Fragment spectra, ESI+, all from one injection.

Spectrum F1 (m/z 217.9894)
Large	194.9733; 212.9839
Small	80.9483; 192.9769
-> Reads as inorganic or metal-containing ion. (p = 0.80). Retention time: 0.6 min.

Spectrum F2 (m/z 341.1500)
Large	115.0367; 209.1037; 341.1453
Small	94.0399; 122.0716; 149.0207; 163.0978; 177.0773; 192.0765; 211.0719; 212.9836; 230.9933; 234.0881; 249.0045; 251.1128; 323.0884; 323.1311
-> Fragments with one fitting formula: 163.0978 C8H11N4+, 122.0716 C6H8N3+. No confident formula. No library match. Retention time: 0.7 min.

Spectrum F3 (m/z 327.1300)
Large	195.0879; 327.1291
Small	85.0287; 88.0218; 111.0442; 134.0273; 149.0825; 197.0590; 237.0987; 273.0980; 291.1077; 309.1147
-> Tentative composition C13H19N4O6+. (p = 0.73). Retention time: 0.9 min.
Peaks:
  149.0825 C7H9N4+
  195.0879 C8H11N4O2+
  327.1291 C13H19N4O6+ precursor

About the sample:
Source: Pseudo-nitzschia delicatissima
MS platform: Q-Exactive
Sample: material: culture dissolved organic matter; extract: unfiltered
Project: Pseudonitzschia Metabolomes
